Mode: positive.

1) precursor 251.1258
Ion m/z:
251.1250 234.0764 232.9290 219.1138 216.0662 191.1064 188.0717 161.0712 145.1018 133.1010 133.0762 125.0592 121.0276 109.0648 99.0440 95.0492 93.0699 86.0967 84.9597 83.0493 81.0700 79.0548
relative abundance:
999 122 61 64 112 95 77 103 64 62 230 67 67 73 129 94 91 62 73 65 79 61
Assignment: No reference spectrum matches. No confident formula. By mass alone: 133.1010 C10H13+, 133.0762 C8H9N2+, 93.0699 C7H9+, 86.0967 C5H12N+, 83.0493 C5H7O+, 81.0700 C6H9+, 79.0548 C6H7+. Retention time: 1.8 min.

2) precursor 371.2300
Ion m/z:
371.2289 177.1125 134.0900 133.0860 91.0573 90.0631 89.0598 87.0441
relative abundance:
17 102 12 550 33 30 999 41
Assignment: [M+H]+ of C16H34O9, probably Octaethylene glycol, OCCOCCOCCOCCOCCOCCOCCOCCO. Class: Organooxygen compounds. Estimated probability 0.73. Retention time: 1.8 min.
Possible structures for C16H34O9 [M+H]+ (probability): 73% Octaethylene glycol, OCCOCCOCCOCCOCCOCCOCCOCCO; 27% not listed
Peaks: 371.2289 C16H35O9+ precursor; 177.1125 C8H17O4+ (loss of C8H18O5); 133.0860 C6H13O3+; 89.0598 C4H9O2+; 87.0441 C4H7O2+

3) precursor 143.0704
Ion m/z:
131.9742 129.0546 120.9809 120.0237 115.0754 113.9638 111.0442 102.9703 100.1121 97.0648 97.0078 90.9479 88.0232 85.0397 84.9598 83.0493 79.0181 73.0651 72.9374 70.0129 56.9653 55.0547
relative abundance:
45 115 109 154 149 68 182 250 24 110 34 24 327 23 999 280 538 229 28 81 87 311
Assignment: Ion formula C7H11O3+; adduct and structure open. This scan alone may not settle the call. Estimated probability 0.98. Retention time: 1.8 min.
Possible structures for C7H12O4 [M+H-H2O]+ (probability): 17% Methyl hexanedioate, COC(=O)CCCCC(=O)O; 83% not listed
Peaks: 129.0546 C6H9O3+ (loss of CH2); 115.0754 C6H11O2+ (loss of CO); 111.0442 C6H7O2+ (loss of CH4O); 97.0648 C6H9O+ (loss of CH2O2); 83.0493 C5H7O+ (loss of C2H4O2); 79.0181 C5H3O+ (loss of C2H8O2); 73.0651 C4H9O+ (loss of C3H2O2); 55.0547 C4H7+ (loss of C3H4O3)

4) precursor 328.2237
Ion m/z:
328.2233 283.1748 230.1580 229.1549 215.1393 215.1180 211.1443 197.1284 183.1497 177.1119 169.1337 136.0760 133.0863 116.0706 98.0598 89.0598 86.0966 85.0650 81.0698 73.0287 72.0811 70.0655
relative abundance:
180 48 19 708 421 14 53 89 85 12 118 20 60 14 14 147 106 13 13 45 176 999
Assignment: [M+H]+ of C16H29N3O4; a weak lead is Ile-Pro-Val, CCC(C)C(N)C(=O)N1CCCC1C(=O)NC(C(=O)O)C(C)C or something close to it. Estimated probability 0.52. Retention time: 1.7 min.
Possible structures for C16H29N3O4 [M+H]+ (probability): 18% Diprotin B, CC(C)CC(NC(=O)C1CCCN1C(=O)C(N)C(C)C)C(=O)O; 12% CCC(C)C(NC(=O)C1CCCN1C(=O)C(N)C(C)C)C(=O)O; 11% Ile-Pro-Val, CCC(C)C(N)C(=O)N1CCCC1C(=O)NC(C(=O)O)C(C)C; 4% Leu-Pro-Val, CC(C)CC(N)C(=O)N1CCCC1C(=O)NC(C(=O)O)C(C)C; 55% not listed
Peaks: 328.2233 C16H30N3O4+ precursor; 229.1549 C11H21N2O3+ (loss of C5H9NO); 215.1393 C10H19N2O3+ (loss of C6H11NO); 211.1443 C11H19N2O2+ (loss of C5H11NO2); 197.1284 C10H17N2O2+ (loss of C6H13NO2); 183.1497 C10H19N2O+ (loss of C6H11NO3); 169.1337 C9H17N2O+ (loss of C7H13NO3); 86.0966 C5H12N+; 73.0287 C3H5O2+; 72.0811 C4H10N+; 70.0655 C4H8N+

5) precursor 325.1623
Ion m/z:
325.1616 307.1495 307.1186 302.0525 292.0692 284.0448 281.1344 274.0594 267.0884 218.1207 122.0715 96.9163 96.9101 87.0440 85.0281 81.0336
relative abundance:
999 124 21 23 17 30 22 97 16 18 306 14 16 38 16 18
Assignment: Ion formula probably C15H26NaO6+. This scan alone may not settle the call. Retention time: 1.7 min.

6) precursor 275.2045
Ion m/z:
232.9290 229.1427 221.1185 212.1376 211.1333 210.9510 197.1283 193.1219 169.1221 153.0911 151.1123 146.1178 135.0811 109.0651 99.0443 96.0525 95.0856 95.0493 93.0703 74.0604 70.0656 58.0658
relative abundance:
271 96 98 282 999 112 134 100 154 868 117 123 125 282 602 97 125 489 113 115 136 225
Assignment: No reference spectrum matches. No confident formula. By mass alone: 74.0604 C3H8NO+, 70.0656 C4H8N+, 58.0658 C3H8N+. Retention time: 1.7 min.

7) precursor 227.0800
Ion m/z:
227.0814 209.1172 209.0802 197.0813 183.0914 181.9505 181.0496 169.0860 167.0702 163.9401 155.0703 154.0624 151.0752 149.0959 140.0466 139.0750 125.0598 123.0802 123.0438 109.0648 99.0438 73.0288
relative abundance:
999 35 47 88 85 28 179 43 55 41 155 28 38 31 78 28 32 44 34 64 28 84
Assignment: Ion formula probably C13H11N2O2+. This scan alone may not settle the call. Retention time: 1.8 min.

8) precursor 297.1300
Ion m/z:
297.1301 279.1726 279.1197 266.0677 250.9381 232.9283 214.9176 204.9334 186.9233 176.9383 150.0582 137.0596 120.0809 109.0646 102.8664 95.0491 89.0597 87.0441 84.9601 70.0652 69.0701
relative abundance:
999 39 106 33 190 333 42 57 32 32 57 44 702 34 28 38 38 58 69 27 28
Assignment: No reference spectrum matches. No confident formula. Precursor loses H2O to 279.1197. By mass alone: 89.0597 C4H9O2+, 87.0441 C4H7O2+. Retention time: 1.7 min.

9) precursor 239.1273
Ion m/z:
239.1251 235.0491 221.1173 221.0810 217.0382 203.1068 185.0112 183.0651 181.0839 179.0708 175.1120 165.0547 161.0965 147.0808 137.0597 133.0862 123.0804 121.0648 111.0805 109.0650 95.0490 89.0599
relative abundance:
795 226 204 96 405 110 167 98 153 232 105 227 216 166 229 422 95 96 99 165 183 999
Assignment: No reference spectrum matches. No confident formula. Precursor loses H2O to 221.1173, 2 H2O to 203.1068, CH2O2 + H2O to 175.1120. By mass alone: 133.0862 C6H13O3+, 109.0650 C7H9O+, 89.0599 C4H9O2+. Retention time: 1.8 min.

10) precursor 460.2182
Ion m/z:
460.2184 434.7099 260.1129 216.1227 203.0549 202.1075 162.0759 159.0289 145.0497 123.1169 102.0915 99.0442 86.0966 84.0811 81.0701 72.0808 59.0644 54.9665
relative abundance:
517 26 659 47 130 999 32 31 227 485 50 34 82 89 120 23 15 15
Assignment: Ion formula probably C21H34NO10+. Estimated probability 0.58. Retention time: 1.7 min.
Possible structures for C21H33NO10 [M+H]+ (probability): 11% CC1(C)CC(OC(=O)CCC(=O)O)CC(C)(C)N1CCOC(=O)CCC(=O)OCC(=O)O (in silico); 89% not listed
Peaks: 460.2184 C21H34NO10+ precursor; 260.1129 C11H18NO6+; 216.1227 C10H18NO4+; 203.0549 C8H11O6+; 202.1075 C9H16NO4+; 145.0497 C6H9O4+; 123.1169 C9H15+; 102.0915 C5H12NO+; 86.0966 C5H12N+; 84.0811 C5H10N+; 81.0701 C6H9+

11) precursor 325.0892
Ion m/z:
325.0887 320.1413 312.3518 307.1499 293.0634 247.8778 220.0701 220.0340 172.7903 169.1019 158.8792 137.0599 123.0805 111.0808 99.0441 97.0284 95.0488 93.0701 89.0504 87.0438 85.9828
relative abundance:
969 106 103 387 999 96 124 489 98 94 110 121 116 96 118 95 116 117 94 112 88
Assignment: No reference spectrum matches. No confident formula. Precursor loses CH4O to 293.0634. By mass alone: 169.1019 C13H13+, 111.0808 C7H11O+, 93.0701 C7H9+, 87.0438 C4H7O2+. Retention time: 1.9 min.

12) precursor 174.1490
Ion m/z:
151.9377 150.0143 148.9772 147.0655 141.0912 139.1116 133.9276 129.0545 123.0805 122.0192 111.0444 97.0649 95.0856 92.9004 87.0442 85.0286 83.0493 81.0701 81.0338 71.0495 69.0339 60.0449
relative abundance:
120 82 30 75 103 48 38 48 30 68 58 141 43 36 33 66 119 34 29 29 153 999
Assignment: Likely formula C9H19NO2 ([M+H]+, ion C9H20NO2+). Estimated probability 0.78. Retention time: 1.7 min.
Peaks: 139.1116 C9H15O+ (loss of H2O + NH3); 97.0649 C6H9O+ (loss of C3H11NO); 95.0856 C7H11+ (loss of C2H9NO2); 85.0286 C4H5O2+ (loss of C5H15N); 83.0493 C5H7O+ (loss of C4H13NO); 69.0339 C4H5O+ (loss of C5H15NO); 60.0449 C2H6NO+ (loss of C7H14O)

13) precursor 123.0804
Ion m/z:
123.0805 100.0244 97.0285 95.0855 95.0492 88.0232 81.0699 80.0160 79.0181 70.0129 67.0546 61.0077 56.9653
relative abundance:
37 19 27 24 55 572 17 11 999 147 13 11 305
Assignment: Likely formula C8H10O ([M+H]+, ion C8H11O+). Much of the strong signal is not assigned to this ion. Retention time: 1.7 min.

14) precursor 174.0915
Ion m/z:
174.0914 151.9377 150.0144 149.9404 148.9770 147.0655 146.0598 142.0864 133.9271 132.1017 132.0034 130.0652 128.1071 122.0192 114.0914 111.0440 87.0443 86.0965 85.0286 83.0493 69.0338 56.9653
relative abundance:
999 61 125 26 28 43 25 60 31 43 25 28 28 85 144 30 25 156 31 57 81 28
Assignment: Ion formula probably C11H12NO+. This spectrum alone may not be enough to confirm it. Retention time: 1.8 min.

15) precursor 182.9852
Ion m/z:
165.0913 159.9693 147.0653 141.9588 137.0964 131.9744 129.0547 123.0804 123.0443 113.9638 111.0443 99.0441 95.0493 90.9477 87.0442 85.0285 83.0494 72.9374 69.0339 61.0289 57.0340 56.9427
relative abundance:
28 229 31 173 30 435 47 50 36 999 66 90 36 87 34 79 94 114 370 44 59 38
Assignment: Reads as iron adduct ion (FeC5H7N2O2+). This scan alone may not settle the call. Estimated probability 0.92. Retention time: 1.8 min.

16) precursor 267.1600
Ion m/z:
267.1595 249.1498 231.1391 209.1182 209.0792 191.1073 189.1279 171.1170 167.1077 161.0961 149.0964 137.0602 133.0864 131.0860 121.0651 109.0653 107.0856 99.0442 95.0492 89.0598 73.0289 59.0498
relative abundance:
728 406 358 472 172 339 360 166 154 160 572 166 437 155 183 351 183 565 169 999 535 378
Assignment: Likely formula C15H22O4 ([M+H]+, ion C15H23O4+). This scan alone may not settle the call. Estimated probability 0.71. Retention time: 1.8 min.
Peaks: 267.1595 C15H23O4+ precursor; 249.1498 C15H21O3+ (loss of H2O); 231.1391 C15H19O2+ (loss of 2 H2O); 209.1182 C12H17O3+ (loss of C3H6O); 191.1073 C12H15O2+ (loss of C3H8O2); 189.1279 C13H17O+ (loss of C2H6O3); 171.1170 C13H15+ (loss of C2H8O4); 167.1077 C10H15O2+ (loss of C5H8O2); 161.0961 C11H13O+ (loss of C4H10O3); 149.0964 C10H13O+ (loss of C5H10O3); 137.0602 C8H9O2+ (loss of C7H14O2); 131.0860 C10H11+ (loss of C5H12O4); 121.0651 C8H9O+ (loss of C7H14O3); 109.0653 C7H9O+ (loss of C8H14O3); 107.0856 C8H11+ (loss of C7H12O4); 99.0442 C5H7O2+ (loss of C10H16O2); 95.0492 C6H7O+ (loss of C9H16O3); 73.0289 C3H5O2+ (loss of C12H18O2); 59.0498 C3H7O+

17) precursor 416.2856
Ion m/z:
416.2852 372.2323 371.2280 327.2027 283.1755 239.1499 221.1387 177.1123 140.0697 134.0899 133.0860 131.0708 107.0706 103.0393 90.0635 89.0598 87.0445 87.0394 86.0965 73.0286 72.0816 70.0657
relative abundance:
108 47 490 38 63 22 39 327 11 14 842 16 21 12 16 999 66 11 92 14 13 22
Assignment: Likely formula C18H38O9 ([M+NH4]+, ion C18H42NO9+). Class: Organooxygen compounds. Estimated probability 0.84. Retention time: 1.8 min.
Possible structures for C18H38O9 [M+NH4]+ (probability): 41% 3,6,9,12,15,18,21,24-octaoxahexacosan-1-ol, CCOCCOCCOCCOCCOCCOCCOCCOCCO; 59% not listed
Peaks: 416.2852 C18H42NO9+ precursor; 371.2280 C16H35O9+ (loss of C2H7N); 283.1755 C12H27O7+ (loss of C6H15NO2); 177.1123 C8H17O4+; 133.0860 C6H13O3+; 89.0598 C4H9O2+; 87.0445 C4H7O2+

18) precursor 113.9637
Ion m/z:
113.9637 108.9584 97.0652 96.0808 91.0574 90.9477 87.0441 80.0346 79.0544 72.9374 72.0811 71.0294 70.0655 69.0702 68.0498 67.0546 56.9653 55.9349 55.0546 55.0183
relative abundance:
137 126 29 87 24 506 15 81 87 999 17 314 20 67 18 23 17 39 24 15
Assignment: Reads as iron adduct ion (FeC2H4NO+). Estimated probability 0.97. Retention time: 1.7 min.

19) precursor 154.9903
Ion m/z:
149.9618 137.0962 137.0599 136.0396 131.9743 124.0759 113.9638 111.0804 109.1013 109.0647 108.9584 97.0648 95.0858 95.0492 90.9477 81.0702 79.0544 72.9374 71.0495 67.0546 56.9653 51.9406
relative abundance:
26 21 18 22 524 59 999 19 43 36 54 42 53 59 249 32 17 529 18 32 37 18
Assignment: Likely inorganic or metal-containing ion. Estimated probability 0.80. Retention time: 1.8 min.

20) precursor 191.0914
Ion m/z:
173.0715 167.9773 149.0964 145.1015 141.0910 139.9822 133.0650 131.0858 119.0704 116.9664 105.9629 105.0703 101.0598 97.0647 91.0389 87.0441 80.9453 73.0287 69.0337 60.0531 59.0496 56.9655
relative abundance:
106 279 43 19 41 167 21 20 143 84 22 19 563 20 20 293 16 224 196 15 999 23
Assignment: Likely formula C8H14O5 ([M+H]+, ion C8H15O5+). Estimated probability 0.79. Retention time: 1.7 min.
Peaks: 119.0704 C5H11O3+ (loss of C3H4O2); 101.0598 C5H9O2+ (loss of C3H6O3); 87.0441 C4H7O2+ (loss of C4H8O3); 73.0287 C3H5O2+ (loss of C5H10O3); 69.0337 C4H5O+ (loss of C4H10O4); 59.0496 C3H7O+ (loss of C5H8O4)

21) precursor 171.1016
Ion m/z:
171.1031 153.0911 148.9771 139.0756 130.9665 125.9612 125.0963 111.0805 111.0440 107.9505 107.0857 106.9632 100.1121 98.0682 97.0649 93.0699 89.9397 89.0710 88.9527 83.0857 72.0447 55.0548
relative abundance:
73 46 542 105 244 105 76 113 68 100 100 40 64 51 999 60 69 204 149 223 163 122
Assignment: Likely formula C9H14O3 ([M+H]+, ion C9H15O3+). Estimated probability 0.85. Retention time: 1.7 min.
Peaks: 171.1031 C9H15O3+ precursor; 153.0911 C9H13O2+ (loss of H2O); 139.0756 C8H11O2+ (loss of CH4O); 125.0963 C8H13O+ (loss of CH2O2); 111.0805 C7H11O+ (loss of C2H4O2); 111.0440 C6H7O2+ (loss of C3H8O); 107.0857 C8H11+ (loss of CH2O2 + H2O); 97.0649 C6H9O+ (loss of C3H6O2); 93.0699 C7H9+ (loss of C2H6O3); 83.0857 C6H11+ (loss of C3H4O3); 55.0548 C4H7+ (loss of C5H8O3)

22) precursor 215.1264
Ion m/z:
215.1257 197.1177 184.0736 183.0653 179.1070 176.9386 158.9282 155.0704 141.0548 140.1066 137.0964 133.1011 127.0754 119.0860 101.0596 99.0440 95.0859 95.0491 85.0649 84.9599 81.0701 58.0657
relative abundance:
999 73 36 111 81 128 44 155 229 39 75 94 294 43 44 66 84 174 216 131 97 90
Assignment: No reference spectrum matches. No confident formula. By mass alone: 141.0548 C7H9O3+, 137.0964 C9H13O+, 95.0859 C7H11+, 85.0649 C5H9O+, 81.0701 C6H9+, 58.0657 C3H8N+. Retention time: 1.7 min.

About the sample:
Source given for the study: environmental samples
Mass spectrometer: Q Exactive
Study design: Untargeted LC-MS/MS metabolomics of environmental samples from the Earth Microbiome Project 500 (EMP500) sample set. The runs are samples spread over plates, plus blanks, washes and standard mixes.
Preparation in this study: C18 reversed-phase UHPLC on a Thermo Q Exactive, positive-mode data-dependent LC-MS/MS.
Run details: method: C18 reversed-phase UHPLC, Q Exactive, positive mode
Title: EMP 500 Metabolomics
